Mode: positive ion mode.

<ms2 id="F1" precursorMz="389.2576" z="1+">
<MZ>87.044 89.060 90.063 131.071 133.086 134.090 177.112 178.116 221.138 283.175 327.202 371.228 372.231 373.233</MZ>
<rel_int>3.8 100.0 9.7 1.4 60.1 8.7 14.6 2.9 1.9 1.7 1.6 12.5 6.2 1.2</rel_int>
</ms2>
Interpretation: [M+NH4]+ of C16H34O9, probably Octaethylene glycol, OCCOCCOCCOCCOCCOCCOCCOCCO. Class: Organooxygen compounds. What was isolated is the M+1 isotope of that ion. (p = 0.80). RT 143 s.

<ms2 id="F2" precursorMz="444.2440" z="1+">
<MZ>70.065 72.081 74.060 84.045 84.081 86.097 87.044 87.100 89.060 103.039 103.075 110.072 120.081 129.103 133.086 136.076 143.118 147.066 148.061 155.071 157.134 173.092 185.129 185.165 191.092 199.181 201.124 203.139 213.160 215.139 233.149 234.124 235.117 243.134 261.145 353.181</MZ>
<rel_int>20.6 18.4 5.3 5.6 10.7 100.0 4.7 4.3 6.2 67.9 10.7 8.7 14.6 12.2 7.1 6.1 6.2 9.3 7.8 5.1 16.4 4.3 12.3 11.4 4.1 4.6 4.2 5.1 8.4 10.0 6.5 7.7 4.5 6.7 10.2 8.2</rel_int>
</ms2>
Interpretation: Tentative composition C18H38NO11+. (p = 0.83). RT 148 s.
Fragment ions: m/z 353.181 C15H29O9+ (loss of C3H9NO2) | m/z 235.117 C10H19O6+ | m/z 191.092 C8H15O5+ | m/z 155.071 C8H11O3+ | m/z 147.066 C6H11O4+ | m/z 133.086 C6H13O3+ | m/z 103.075 C5H11O2+ | m/z 103.039 C4H7O3+ | m/z 89.060 C4H9O2+ | m/z 87.044 C4H7O2+

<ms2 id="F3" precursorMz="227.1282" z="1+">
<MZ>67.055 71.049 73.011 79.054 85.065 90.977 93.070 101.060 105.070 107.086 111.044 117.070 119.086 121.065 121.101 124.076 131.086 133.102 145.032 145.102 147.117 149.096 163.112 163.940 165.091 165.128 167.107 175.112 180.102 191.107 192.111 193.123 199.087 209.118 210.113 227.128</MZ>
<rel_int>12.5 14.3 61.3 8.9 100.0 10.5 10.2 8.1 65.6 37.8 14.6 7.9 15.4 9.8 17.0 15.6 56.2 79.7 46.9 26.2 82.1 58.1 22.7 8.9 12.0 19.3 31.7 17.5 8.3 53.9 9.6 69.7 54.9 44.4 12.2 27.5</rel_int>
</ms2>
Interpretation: Likely formula C12H18O4 ([M+H]+, ion C12H19O4+). (p = 0.73). RT 152 s.
Fragment ions: m/z 227.128 C12H19O4+ (precursor) | m/z 209.118 C12H17O3+ (loss of H2O) | m/z 191.107 C12H15O2+ (loss of 2 H2O) | m/z 167.107 C10H15O2+ (loss of C2H4O2) | m/z 165.128 C11H17O+ (loss of CH2O3) | m/z 165.091 C10H13O2+ (loss of C2H6O2) | m/z 163.112 C11H15O+ (loss of CH2O2 + H2O) | m/z 149.096 C10H13O+ (loss of C2H6O3) | m/z 147.117 C11H15+ (loss of CH4O4) | m/z 145.102 C11H13+ (loss of CH6O4) | m/z 133.102 C10H13+ (loss of C2H6O4) | m/z 131.086 C10H11+ (loss of C2H8O4) | m/z 121.101 C9H13+ | m/z 121.065 C8H9O+ | m/z 119.086 C9H11+ | m/z 117.070 C9H9+ | m/z 111.044 C6H7O2+ | m/z 107.086 C8H11+ | m/z 105.070 C8H9+ | m/z 101.060 C5H9O2+ | m/z 93.070 C7H9+ | m/z 85.065 C5H9O+ | m/z 79.054 C6H7+ | m/z 71.049 C4H7O+ | m/z 67.055 C5H7+

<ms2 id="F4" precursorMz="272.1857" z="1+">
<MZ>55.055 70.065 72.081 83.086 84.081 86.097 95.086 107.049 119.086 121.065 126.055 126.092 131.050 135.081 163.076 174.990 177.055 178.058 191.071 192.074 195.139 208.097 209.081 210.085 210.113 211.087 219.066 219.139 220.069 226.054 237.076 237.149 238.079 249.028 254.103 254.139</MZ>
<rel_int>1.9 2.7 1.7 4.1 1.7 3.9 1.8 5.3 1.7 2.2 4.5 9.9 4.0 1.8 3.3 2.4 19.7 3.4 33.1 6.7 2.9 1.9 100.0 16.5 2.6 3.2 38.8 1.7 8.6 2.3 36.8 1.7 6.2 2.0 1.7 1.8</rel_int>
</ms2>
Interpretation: Small ions: 126.092 C7H12NO+. No formula scored well. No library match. RT 159 s.

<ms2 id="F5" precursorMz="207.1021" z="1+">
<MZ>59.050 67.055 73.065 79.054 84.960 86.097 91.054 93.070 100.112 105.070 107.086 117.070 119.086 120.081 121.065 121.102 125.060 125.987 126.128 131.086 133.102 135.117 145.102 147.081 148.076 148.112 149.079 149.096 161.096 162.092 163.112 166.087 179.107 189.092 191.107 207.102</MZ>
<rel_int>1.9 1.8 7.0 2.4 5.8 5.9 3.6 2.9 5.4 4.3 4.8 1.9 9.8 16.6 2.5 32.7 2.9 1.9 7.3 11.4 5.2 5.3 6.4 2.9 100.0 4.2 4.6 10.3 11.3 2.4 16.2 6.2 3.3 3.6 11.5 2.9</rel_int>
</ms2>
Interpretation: Losses from the precursor: CO2 to 163.112, CH2O2 to 161.096, C3H2O3 to 121.102. Small ions: 166.087 C9H12NO2+, 163.112 C11H15O+, 149.096 C10H13O+, 145.102 C11H13+, 135.117 C10H15+, 133.102 C10H13+, 131.086 C10H11+, 121.102 C9H13+, 119.086 C9H11+, 100.112 C6H14N+, 86.097 C5H12N+, 73.065 C4H9O+. No formula scored well. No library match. RT 161 s.

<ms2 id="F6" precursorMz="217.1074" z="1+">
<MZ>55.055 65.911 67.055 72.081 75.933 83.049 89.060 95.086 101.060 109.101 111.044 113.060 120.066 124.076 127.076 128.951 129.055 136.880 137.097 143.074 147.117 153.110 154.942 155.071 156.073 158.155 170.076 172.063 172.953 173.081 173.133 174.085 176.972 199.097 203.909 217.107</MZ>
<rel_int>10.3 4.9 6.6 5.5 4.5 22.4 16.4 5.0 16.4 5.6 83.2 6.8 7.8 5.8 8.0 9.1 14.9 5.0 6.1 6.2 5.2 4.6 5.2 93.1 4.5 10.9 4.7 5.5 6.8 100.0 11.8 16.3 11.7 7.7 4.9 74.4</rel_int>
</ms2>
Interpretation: Tentatively Lactone G (AA-DEG), O=C1CCCCC(=O)OCCOCCO1 (C10H16O5, [M+H]+). (p = 0.60). RT 163 s.
Fragment ions: m/z 217.107 C10H17O5+ (precursor) | m/z 199.097 C10H15O4+ (loss of H2O) | m/z 173.081 C8H13O4+ (loss of C2H4O) | m/z 155.071 C8H11O3+ (loss of C2H6O2) | m/z 137.097 C9H13O+ (loss of CH4O4) | m/z 129.055 C6H9O3+ (loss of C4H8O2) | m/z 127.076 C7H11O2+ (loss of C3H6O3) | m/z 113.060 C6H9O2+ | m/z 111.044 C6H7O2+ | m/z 109.101 C8H13+ | m/z 101.060 C5H9O2+ | m/z 95.086 C7H11+ | m/z 89.060 C4H9O2+ | m/z 83.049 C5H7O+ | m/z 67.055 C5H7+ | m/z 55.055 C4H7+
Structure candidates for C10H16O5 [M+H]+, most likely first: Lactone G (AA-DEG), O=C1CCCCC(=O)OCCOCCO1 (60%) | other (40%)

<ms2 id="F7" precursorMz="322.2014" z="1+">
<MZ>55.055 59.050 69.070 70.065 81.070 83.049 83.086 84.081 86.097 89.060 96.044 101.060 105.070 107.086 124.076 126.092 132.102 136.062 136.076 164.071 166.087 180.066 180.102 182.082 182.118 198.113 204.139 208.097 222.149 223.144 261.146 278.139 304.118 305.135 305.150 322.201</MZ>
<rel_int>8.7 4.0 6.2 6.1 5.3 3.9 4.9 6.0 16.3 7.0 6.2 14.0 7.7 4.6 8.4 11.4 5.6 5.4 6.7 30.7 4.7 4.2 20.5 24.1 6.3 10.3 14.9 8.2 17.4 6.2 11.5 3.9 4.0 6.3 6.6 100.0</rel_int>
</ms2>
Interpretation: Tentative composition C18H28NO4+. (p = 0.57). RT 169 s.
Fragment ions: m/z 322.201 C18H28NO4+ (precursor) | m/z 278.139 C15H20NO4+ (loss of C3H8) | m/z 222.149 C13H20NO2+ | m/z 208.097 C11H14NO3+ | m/z 204.139 C13H18NO+ | m/z 198.113 C10H16NO3+ | m/z 182.118 C10H16NO2+ | m/z 182.082 C9H12NO3+ | m/z 180.102 C10H14NO2+ | m/z 180.066 C9H10NO3+ | m/z 166.087 C9H12NO2+ | m/z 164.071 C9H10NO2+ | m/z 136.076 C8H10NO+ | m/z 132.102 C6H14NO2+ | m/z 126.092 C7H12NO+ | m/z 124.076 C7H10NO+ | m/z 107.086 C8H11+ | m/z 105.070 C8H9+ | m/z 101.060 C5H9O2+ | m/z 96.044 C5H6NO+ | m/z 86.097 C5H12N+ | m/z 84.081 C5H10N+ | m/z 83.086 C6H11+ | m/z 83.049 C5H7O+ | m/z 81.070 C6H9+ | m/z 70.065 C4H8N+ | m/z 69.070 C5H9+ | m/z 59.050 C3H7O+ | m/z 55.055 C4H7+

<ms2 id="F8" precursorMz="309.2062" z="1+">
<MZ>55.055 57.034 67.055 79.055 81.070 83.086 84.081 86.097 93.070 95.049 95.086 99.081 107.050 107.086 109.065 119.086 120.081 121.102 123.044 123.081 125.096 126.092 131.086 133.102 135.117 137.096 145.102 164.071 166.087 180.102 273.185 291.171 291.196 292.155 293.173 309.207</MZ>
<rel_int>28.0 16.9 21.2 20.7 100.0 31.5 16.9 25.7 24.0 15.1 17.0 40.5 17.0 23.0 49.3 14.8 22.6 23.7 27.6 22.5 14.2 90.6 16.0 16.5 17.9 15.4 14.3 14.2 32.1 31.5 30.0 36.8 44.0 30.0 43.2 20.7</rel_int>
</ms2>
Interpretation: Losses from the precursor: H2O to 291.196, 2 H2O to 273.185. Small ions: 145.102 C11H13+, 137.096 C9H13O+, 135.117 C10H15+, 133.102 C10H13+, 131.086 C10H11+, 125.096 C8H13O+, 123.081 C8H11O+, 123.044 C7H7O2+, 121.102 C9H13+, 120.081 C8H10N+, 119.086 C9H11+, 109.065 C7H9O+, 107.086 C8H11+, 107.050 C7H7O+, 99.081 C6H11O+, 95.086 C7H11+, 95.049 C6H7O+, 93.070 C7H9+, 86.097 C5H12N+, 84.081 C5H10N+, 83.086 C6H11+, 81.070 C6H9+, 79.055 C6H7+, 67.055 C5H7+, 57.034 C3H5O+, 55.055 C4H7+. Possible markers: 120.081 (phenylalanine immonium), 86.097 (leucine or isoleucine immonium), 84.081 (lysine or pipecolate immonium). No formula scored well. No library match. RT 172 s.

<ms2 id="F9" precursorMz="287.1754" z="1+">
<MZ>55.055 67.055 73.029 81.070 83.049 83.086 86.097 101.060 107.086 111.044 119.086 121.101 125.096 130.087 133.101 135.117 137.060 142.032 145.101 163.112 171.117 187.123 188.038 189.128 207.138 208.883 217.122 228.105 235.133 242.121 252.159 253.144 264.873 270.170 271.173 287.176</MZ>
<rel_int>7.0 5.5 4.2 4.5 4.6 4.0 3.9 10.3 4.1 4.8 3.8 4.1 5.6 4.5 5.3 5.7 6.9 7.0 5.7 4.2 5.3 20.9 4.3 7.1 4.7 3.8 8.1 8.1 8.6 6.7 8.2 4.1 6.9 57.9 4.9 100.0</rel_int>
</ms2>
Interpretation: Small ions: 171.117 C13H15+, 163.112 C11H15O+, 145.101 C11H13+, 137.060 C8H9O2+, 135.117 C10H15+, 133.101 C10H13+, 130.087 C6H12NO2+, 125.096 C8H13O+, 121.101 C9H13+, 119.086 C9H11+, 111.044 C6H7O2+, 107.086 C8H11+, 101.060 C5H9O2+, 86.097 C5H12N+, 83.086 C6H11+, 83.049 C5H7O+, 81.070 C6H9+, 73.029 C3H5O2+, 67.055 C5H7+, 55.055 C4H7+. No formula scored well. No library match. RT 172 s.

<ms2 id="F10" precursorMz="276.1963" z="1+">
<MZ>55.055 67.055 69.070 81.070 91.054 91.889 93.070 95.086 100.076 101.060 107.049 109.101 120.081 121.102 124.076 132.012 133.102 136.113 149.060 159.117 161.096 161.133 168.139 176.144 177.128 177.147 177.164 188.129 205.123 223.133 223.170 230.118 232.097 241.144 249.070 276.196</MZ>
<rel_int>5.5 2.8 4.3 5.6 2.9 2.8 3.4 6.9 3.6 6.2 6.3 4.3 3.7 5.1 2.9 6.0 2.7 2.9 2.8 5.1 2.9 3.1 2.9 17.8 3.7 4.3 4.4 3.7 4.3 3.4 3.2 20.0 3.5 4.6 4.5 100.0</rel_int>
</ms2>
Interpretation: Tentative composition C17H26NO2+. (p = 0.78). RT 180 s.
Fragment ions: m/z 276.196 C17H26NO2+ (precursor) | m/z 223.170 C14H23O2+ (loss of C3H3N) | m/z 205.123 C13H17O2+ (loss of C4H9N) | m/z 177.164 C13H21+ (loss of C4H5NO2) | m/z 177.128 C12H17O+ (loss of C5H9NO) | m/z 176.144 C12H18N+ | m/z 168.139 C10H18NO+ | m/z 161.133 C12H17+ | m/z 161.096 C11H13O+ | m/z 159.117 C12H15+ | m/z 149.060 C9H9O2+ | m/z 136.113 C9H14N+ | m/z 133.102 C10H13+ | m/z 124.076 C7H10NO+ | m/z 121.102 C9H13+ | m/z 120.081 C8H10N+ | m/z 109.101 C8H13+ | m/z 107.049 C7H7O+ | m/z 101.060 C5H9O2+ | m/z 100.076 C5H10NO+ | m/z 95.086 C7H11+ | m/z 93.070 C7H9+ | m/z 91.054 C7H7+ | m/z 81.070 C6H9+ | m/z 69.070 C5H9+ | m/z 67.055 C5H7+ | m/z 55.055 C4H7+

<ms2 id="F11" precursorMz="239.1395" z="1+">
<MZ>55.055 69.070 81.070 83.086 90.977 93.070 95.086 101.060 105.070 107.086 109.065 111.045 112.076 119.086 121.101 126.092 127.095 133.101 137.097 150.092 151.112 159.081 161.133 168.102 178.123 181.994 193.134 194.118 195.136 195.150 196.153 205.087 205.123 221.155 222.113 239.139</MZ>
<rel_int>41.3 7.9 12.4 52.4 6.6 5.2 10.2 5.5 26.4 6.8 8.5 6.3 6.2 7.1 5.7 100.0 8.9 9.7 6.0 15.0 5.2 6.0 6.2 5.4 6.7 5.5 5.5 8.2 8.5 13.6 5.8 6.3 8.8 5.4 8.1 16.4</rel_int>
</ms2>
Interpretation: Tentative composition C12H19N2O3+. A better scan would help confirm this. (p = 0.81). RT 180 s.
Fragment ions: m/z 239.139 C12H19N2O3+ (precursor) | m/z 222.113 C12H16NO3+ (loss of NH3) | m/z 195.150 C11H19N2O+ (loss of CO2) | m/z 194.118 C11H16NO2+ (loss of CH3NO) | m/z 193.134 C11H17N2O+ (loss of CH2O2) | m/z 178.123 C11H16NO+ (loss of CH3NO2) | m/z 168.102 C9H14NO2+ (loss of C3H5NO) | m/z 159.081 C11H11O+ (loss of CH8N2O2) | m/z 151.112 C10H15O+ (loss of C2H4N2O2) | m/z 150.092 C9H12NO+ (loss of C3H7NO2) | m/z 137.097 C9H13O+ | m/z 133.101 C10H13+ | m/z 126.092 C7H12NO+ | m/z 121.101 C9H13+ | m/z 119.086 C9H11+ | m/z 112.076 C6H10NO+ | m/z 111.045 C6H7O2+ | m/z 109.065 C7H9O+ | m/z 107.086 C8H11+ | m/z 105.070 C8H9+ | m/z 101.060 C5H9O2+ | m/z 95.086 C7H11+ | m/z 93.070 C7H9+ | m/z 83.086 C6H11+ | m/z 81.070 C6H9+ | m/z 69.070 C5H9+ | m/z 55.055 C4H7+
Structure candidates for C12H18N2O3 [M+H]+, most likely first: CCC1(C(C)C=C(C)C)C(=O)NC(=O)NC1=O (10%) | C=C(C)CC1(C(C)CC)C(=O)NC(=O)NC1=O (8%) | CCC1(C(C)=CC(C)C)C(=O)NC(=O)NC1=O (6%) | other (76%)

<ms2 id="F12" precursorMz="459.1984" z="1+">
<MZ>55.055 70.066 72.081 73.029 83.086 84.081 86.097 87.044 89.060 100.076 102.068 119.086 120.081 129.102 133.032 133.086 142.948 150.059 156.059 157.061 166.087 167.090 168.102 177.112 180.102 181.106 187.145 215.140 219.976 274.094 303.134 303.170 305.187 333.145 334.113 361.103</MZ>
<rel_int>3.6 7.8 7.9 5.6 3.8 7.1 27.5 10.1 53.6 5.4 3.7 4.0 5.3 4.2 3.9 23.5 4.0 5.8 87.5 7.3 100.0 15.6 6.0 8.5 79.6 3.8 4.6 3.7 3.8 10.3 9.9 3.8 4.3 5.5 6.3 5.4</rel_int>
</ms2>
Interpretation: Small ions: 166.087 C9H12NO2+, 133.086 C6H13O3+, 120.081 C8H10N+, 100.076 C5H10NO+, 89.060 C4H9O2+, 87.044 C4H7O2+, 86.097 C5H12N+, 84.081 C5H10N+, 73.029 C3H5O2+, 72.081 C4H10N+, 70.066 C4H8N+. Possible markers: 133.086 (polyethylene glycol unit), 89.060 (polyethylene glycol unit), 86.097 (leucine or isoleucine immonium). No formula scored well. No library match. RT 183 s.

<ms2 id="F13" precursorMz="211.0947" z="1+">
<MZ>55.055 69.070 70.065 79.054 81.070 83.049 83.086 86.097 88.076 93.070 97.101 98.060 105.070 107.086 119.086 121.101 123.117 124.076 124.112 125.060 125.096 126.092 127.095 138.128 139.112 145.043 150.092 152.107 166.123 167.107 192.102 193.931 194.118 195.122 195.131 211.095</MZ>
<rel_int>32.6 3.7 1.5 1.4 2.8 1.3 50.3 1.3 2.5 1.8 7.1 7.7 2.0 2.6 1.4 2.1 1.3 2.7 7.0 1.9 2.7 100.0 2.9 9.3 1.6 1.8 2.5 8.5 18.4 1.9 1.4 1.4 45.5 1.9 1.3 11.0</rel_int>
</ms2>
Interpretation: Tentative composition C9H16NaO4+. Much of the strong signal is not assigned to this ion. RT 183 s.

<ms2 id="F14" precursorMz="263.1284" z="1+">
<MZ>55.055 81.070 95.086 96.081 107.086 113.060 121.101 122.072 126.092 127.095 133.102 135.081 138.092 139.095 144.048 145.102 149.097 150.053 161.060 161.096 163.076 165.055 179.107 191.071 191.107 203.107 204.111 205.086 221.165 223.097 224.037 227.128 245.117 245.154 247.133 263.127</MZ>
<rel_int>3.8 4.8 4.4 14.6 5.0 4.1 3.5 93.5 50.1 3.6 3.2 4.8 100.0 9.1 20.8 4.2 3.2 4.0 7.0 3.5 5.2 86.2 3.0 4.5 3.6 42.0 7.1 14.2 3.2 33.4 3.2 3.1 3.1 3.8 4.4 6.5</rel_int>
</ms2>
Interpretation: Likely formula C15H18O4 ([M+H]+, ion C15H19O4+). RT 201 s.

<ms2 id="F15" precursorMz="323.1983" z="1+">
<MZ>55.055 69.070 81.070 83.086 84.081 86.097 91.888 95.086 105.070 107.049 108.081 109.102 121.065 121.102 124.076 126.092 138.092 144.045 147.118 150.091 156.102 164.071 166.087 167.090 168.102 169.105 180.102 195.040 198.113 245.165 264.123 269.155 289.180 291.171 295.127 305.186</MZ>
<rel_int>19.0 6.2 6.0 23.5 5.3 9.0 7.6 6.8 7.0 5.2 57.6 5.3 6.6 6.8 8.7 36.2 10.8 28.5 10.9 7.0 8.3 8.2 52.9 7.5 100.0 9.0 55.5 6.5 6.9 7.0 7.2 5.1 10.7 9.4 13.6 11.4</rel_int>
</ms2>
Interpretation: Small ions: 168.102 C9H14NO2+, 166.087 C9H12NO2+, 156.102 C8H14NO2+, 150.091 C9H12NO+, 138.092 C8H12NO+, 126.092 C7H12NO+, 124.076 C7H10NO+, 121.102 C9H13+, 121.065 C8H9O+, 109.102 C8H13+, 108.081 C7H10N+, 105.070 C8H9+, 95.086 C7H11+, 86.097 C5H12N+, 84.081 C5H10N+, 83.086 C6H11+, 81.070 C6H9+, 69.070 C5H9+, 55.055 C4H7+. No formula scored well. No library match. RT 206 s.

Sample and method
Organism: Homo sapiens
Acquired on: Q Exactive
Sample: method: Q Exactive, C18 reverse phase, positive mode; extract: methanol-water (1:1); treatment: vegan diet; material: feces; material form: aqueous
Dataset: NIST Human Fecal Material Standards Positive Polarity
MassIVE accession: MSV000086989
